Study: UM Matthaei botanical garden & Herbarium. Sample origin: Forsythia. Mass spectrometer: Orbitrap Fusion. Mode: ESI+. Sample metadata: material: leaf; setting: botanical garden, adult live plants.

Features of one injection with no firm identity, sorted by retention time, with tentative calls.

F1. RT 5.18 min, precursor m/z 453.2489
85.0654:29[C5H9O+] 95.0860:12[C7H11+] 99.0809:14[C6H11O+] 107.0859:9[C8H11+] 119.0858:10[C9H11+] 121.1014:8[C9H13+] 123.0806:16[C8H11O+] 125.0963:8[C8H13O+] 135.0806:24[C9H11O+] 137.0961:11[C9H13O+] 139.1118:10[C9H15O+] 161.1324:8[C12H17+] 173.1325:9[C13H17+] 187.1481:17[C14H19+] 189.1638:12[C14H21+] 191.1431:7[C13H19O+] 201.1638:17[C15H21+] 203.1794:9[C15H23+] 205.1588:22[C14H21O+] 207.1383:10[C13H19O2+] 213.1637:9[C16H21+] 219.1745:13[C15H23O+] 243.1745:11[C17H23O+] 255.1745:7[C18H23O+] 261.1849:17[C17H25O2+] 273.1850:25[C18H25O2+] 291.1956:100[C18H27O3+] 407.3308:22
Which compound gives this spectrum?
Ion formula probably C24H37O8+. (p = 0.84)

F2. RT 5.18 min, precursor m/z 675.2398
97.0289:4[C5H5O2+] 193.0498:6[C10H9O4+] 285.1235:96[C16H17N2O3+] 303.1340:56[C16H19N2O4+] 429.1659:38[C22H25N2O7+] 447.1764:100[C22H27N2O8+] 465.1868:7[C22H29N2O9+] 657.2291:15[C32H37N2O13+ (H2O lost)]
Annotation?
Ion formula probably C32H39N2O14+. (p = 0.51)

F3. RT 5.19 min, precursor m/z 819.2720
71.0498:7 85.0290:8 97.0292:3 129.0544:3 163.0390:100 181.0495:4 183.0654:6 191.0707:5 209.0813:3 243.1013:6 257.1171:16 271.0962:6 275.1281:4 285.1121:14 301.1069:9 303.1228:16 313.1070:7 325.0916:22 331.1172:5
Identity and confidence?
Small ions: 85.0290 C4H5O2+, 71.0498 C4H7O+.

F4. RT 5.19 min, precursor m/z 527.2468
95.0861:1 127.0394:1 137.0598:1[C8H9O2+] 177.0544:1[C10H9O3+] 185.0420:1 201.0359:1 203.0539:1 243.0474:3[C8H12NaO7+] 245.0634:3[C8H14NaO7+] 261.1830:5[C15H26NaO2+] 263.1979:7[C15H28NaO2+] 273.1863:1 274.0842:1 279.1934:2[C15H28NaO3+] 287.0377:11[C9H12NaO9+] 289.0530:17[C9H14NaO9+] 290.0565:2 291.0577:3 341.2292:1 347.1833:1[C18H28NaO5+] 373.2571:1 423.2337:2 441.2422:1 483.2561:11[C23H40NaO9+ (CO2 lost)] 495.2335:1 509.2329:2 527.2462:100[C24H40NaO11+ (precursor)]
Annotation?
Ion C24H40NaO11+, likely [M+Na]+ of C24H40O11; structure open. (p = 0.85)

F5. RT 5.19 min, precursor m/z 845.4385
69.0343:6[C4H5O+] 69.0706:6[C5H9+] 81.0341:5[C5H5O+] 81.0705:7[C6H9+] 83.0861:61[C6H11+] 85.0290:20[C4H5O2+] 87.0082:6[C3H3O3+] 97.0289:9[C5H5O2+] 97.1018:13[C7H13+] 99.0445:4[C5H7O2+] 105.0187:38[C3H5O4+] 109.0288:29[C6H5O2+] 127.0392:100[C6H7O3+] 137.1326:3 139.1480:5[C10H19+] 145.0497:15[C6H9O4+] 157.1588:64[C10H21O+] 163.0389:5[C9H7O3+] 175.1694:53[C10H23O2+] 213.0392:17[C9H9O6+] 231.0500:57[C9H11O7+] 249.0607:6[C9H13O8+] 265.1799:4[C16H25O3+] 283.1905:3 343.2126:4 369.1914:10[C19H29O7+] 387.2009:11 405.2142:4
Identity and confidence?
Ion formula probably C38H69O20+. (p = 0.51)

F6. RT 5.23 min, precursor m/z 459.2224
85.0290:5[C4H5O2+] 97.0289:5[C5H5O2+] 119.0858:5[C9H11+] 123.0443:8[C7H7O2+] 127.0391:6[C6H7O3+] 133.1012:5[C10H13+] 135.1169:3 137.0962:3 163.0390:86[C9H7O3+] 165.0547:3 165.0911:3 175.1482:19[C13H19+] 193.1589:15[C13H21O+] 201.0547:3 203.0704:3 211.1693:100[C13H23O2+] 215.0703:4[C13H11O3+] 231.0667:4[C13H11O4+] 243.0652:3 261.0757:4
Best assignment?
Ion C22H35O10+, likely [M+H]+ of C22H34O10; structure open. (p = 0.83).
Ranked candidates for C22H34O10 [M+H]+: 15% CC1=CC(=O)CC(C)(C)C1CCC(C)OC1OC(COC(=O)CC(=O)O)C(O)C(O)C1O; 5% CC1=C(CCC(C)OC2OC(COC(=O)CC(=O)O)C(O)C(O)C2O)C(C)(C)CCC1=O (in silico); 80% other

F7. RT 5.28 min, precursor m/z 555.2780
333.0791:24[C11H18NaO10+] 335.0948:69[C11H20NaO10+] 555.2777:100[C26H44NaO11+ (precursor)]
Identity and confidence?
Ion C26H44NaO11+, likely [M+Na]+ of C26H44O11; structure open. (p = 0.87)

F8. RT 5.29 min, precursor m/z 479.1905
85.0289:2[C4H5O2+] 109.0293:2 127.0391:3[C6H7O3+] 137.0599:2[C8H9O2+] 163.0390:10[C9H7O3+] 164.0423:5 165.0439:3 231.1355:5[C13H20NaO2+] 303.0499:6 393.1885:10[C19H30NaO7+ (C3H2O3 lost)] 435.1990:45[C21H32NaO8+ (CO2 lost)] 479.1890:100[C22H32NaO10+ (precursor)]
What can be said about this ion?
Ion C22H32NaO10+, likely [M+Na]+ of C22H32O10; structure open. (p = 0.89).
Ranked candidates for C22H32O10 [M+Na]+: 16% CC1=CC(=O)CC(C)(C)C1C=CC(C)OC1OC(COC(=O)CC(=O)O)C(O)C(O)C1O (in silico); 84% other

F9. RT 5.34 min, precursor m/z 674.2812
137.0598:9[C8H9O2+] 163.0751:3 165.0911:6[C10H13O2+] 225.0912:4[C15H13O2+] 249.0910:3 255.1016:17[C16H15O3+] 257.1172:8[C16H17O3+] 281.1173:4[C18H17O3+] 327.1238:3 399.1604:4 427.1539:8 431.1854:27[C27H27O5+] 441.1695:11 445.1635:7 459.1803:56 477.1910:100[C28H29O7+]
Which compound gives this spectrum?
Ion C34H44NO13+, likely [M+NH4]+ of C34H40O13; structure open. (p = 0.87)

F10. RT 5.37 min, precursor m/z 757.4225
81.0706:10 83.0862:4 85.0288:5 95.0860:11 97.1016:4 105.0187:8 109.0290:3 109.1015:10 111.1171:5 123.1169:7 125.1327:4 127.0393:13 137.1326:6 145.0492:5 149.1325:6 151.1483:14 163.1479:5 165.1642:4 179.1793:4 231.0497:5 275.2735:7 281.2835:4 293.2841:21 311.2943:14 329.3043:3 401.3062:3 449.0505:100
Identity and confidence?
Small ions: 151.1483 C11H19+, 149.1325 C11H17+, 137.1326 C10H17+, 127.0393 C6H7O3+, 123.1169 C9H15+, 111.1171 C8H15+, 109.1015 C8H13+, 105.0187 C3H5O4+, 95.0860 C7H11+, 85.0288 C4H5O2+, 81.0706 C6H9+.

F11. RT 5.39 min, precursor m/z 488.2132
69.0343:6[C4H5O+] 85.0290:18[C4H5O2+] 89.9900:4 97.0290:6[C5H5O2+] 105.0185:15[C3H5O4+] 109.0291:20[C6H5O2+] 127.0395:21[C6H7O3+] 145.0498:9[C6H9O4+] 163.0386:17[C9H7O3+] 163.0752:15[C10H11O2+] 164.0427:9 195.1017:100[C11H15O3+] 231.0495:10 294.1189:6[C11H20NO8+] 464.9964:5
Identity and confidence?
Ion C22H34NO11+, likely [M+NH4]+ of C22H30O11; structure open. A better scan would help confirm this. (p = 0.89).
Ranked candidates for C22H30O11 [M+NH4]+: 12% C=CCc1ccc(OC2OC(COC(=O)CC(C)(O)CC(=O)O)C(O)C(O)C2O)c(OC)c1 (in silico); 88% other

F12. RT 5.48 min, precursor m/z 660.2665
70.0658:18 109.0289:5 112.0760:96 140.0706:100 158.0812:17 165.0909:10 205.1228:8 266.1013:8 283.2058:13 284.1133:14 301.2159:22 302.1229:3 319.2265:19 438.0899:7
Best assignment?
Small ions: 112.0760 C6H10NO+, 109.0289 C6H5O2+, 70.0658 C4H8N+. Often a marker: 70.0658 (proline immonium); isomers are possible.

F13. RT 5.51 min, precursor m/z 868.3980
71.0500:4 81.0705:25[C6H9+] 95.0861:7[C7H11+] 108.9834:5 109.0287:11[C6H5O2+] 123.1171:77[C9H15+] 127.0392:19[C6H7O3+] 137.0596:15[C8H9O2+] 141.1282:8[C9H17O+] 151.1119:25[C10H15O+] 163.0390:8[C9H7O3+] 169.1224:100[C10H17O2+] 187.1331:68[C10H19O3+] 195.9787:5 207.0655:5[C11H11O4+] 229.1446:9[C12H21O4+] 259.9438:5 277.1428:5 295.1544:36[C16H23O5+] 313.1633:21 323.8764:5 331.1749:92[C16H27O7+] 341.1389:24[C20H21O5+] 359.1478:14
What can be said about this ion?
Ion formula probably C42H62NO18+. A better scan would help confirm this. (p = 0.77)

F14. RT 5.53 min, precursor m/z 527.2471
81.0705:1 127.0390:1 261.1836:1[C15H26NaO2+] 279.1935:5[C15H28NaO3+] 287.0909:1 289.0521:2 423.2347:1 441.2455:6[C21H38NaO8+ (C3H2O3 lost)] 465.2447:8 483.2566:26[C23H40NaO9+ (CO2 lost)] 509.2357:19[C24H38NaO10+ (H2O lost)] 527.2460:100[C24H40NaO11+ (precursor)]
Annotation?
Ion C24H40NaO11+, likely [M+Na]+ of C24H40O11; structure open. (p = 0.73)

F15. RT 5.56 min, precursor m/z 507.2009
97.0288:4 121.0649:4 123.0444:5[C7H7O2+] 135.0443:5[C8H7O2+] 137.0598:44[C8H9O2+] 149.0962:22[C10H13O+] 151.0393:10[C8H7O3+] 151.0755:27[C9H11O2+] 153.0546:18[C8H9O3+] 163.0390:100[C9H7O3+] 163.0758:7[C10H11O2+] 165.0549:8[C9H9O3+] 165.0906:10[C10H13O2+] 167.0704:49[C9H11O3+] 175.0752:4[C11H11O2+] 177.0909:16[C11H13O2+] 183.0653:55[C9H11O4+] 189.0903:6 203.1067:8[C13H15O2+] 219.1022:5[C13H15O3+] 247.0972:14[C14H15O4+] 253.0871:5[C16H13O3+] 271.0963:77[C16H15O4+] 285.1122:8[C17H17O4+] 287.1272:5 325.0909:7 337.1426:6 489.1938:9[C29H29O7+ (H2O lost)]
Annotation?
Ion formula probably C29H31O8+. (p = 0.60)

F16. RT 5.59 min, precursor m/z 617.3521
95.0859:2 107.0856:2 121.1012:2 135.1170:2 165.0913:2 219.1382:2 245.0632:10[C8H14NaO7+] 289.0530:49[C9H14NaO9+] 301.2156:3[C18H30NaO2+] 351.2873:14[C20H40NaO3+] 369.2975:14[C20H42NaO4+] 531.3513:3[C26H52NaO9+ (C3H2O3 lost)] 555.3494:6 573.3616:26[C28H54NaO10+ (CO2 lost)] 581.3265:2 599.3405:15[C29H52NaO11+ (H2O lost)] 617.3508:100[C29H54NaO12+ (precursor)]
Annotation?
Ion C29H54NaO12+, likely [M+Na]+ of C29H54O12; structure open. (p = 0.86)

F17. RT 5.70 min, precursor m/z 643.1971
111.0438:3[C6H7O2+] 121.0648:2[C8H9O+] 127.0386:2 137.0591:3[C8H9O2+] 151.0756:7[C9H11O2+] 163.0389:8[C9H7O3+] 165.0909:2[C10H13O2+] 167.0700:2 193.0478:1 203.0702:2 227.0695:3[C12H12NaO3+] 227.1828:1 233.0787:2[C11H14NaO4+] 252.1815:2 395.1465:16[C21H24NaO6+] 423.1415:10[C22H24NaO7+] 437.1552:2 455.5515:2 463.1704:5 481.1838:4[C25H30NaO8+] 539.1854:8 557.1940:5 599.2103:49[C29H36NaO12+ (CO2 lost)] 599.3189:3 643.2043:100[C30H36NaO14+ (precursor)]
Annotation?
Ion C30H36NaO14+, likely [M+Na]+ of C30H36O14; structure open. A better scan would help confirm this. (p = 0.72)

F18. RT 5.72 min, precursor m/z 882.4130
67.0550:4[C5H7+] 81.0705:20[C6H9+] 85.0288:4 93.0703:5[C7H9+] 95.0862:11[C7H11+] 97.1018:4 109.0288:8[C6H5O2+] 111.0808:4 123.1170:89[C9H15+] 127.0391:12[C6H7O3+] 137.0599:10[C8H9O2+] 151.0761:3 151.1119:20[C10H15O+] 169.1223:100[C10H17O2+] 187.1329:48[C10H19O3+] 229.1433:4 277.1438:4[C16H21O4+] 295.1542:27[C16H23O5+] 305.1167:5 313.1653:14[C16H25O6+] 323.1281:5[C20H19O4+] 331.1750:78[C16H27O7+] 355.1554:16[C21H23O5+] 373.1653:21[C21H25O6+]
Which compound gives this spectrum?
Ion C43H64NO18+, likely [M+NH4]+ of C43H60O18; structure open. (p = 0.81)

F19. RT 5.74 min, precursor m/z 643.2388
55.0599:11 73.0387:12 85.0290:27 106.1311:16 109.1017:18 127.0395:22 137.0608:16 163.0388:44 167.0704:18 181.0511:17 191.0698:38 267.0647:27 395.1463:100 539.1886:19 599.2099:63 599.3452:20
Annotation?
Small ions: 127.0395 C6H7O3+, 109.1017 C8H13+, 85.0290 C4H5O2+.
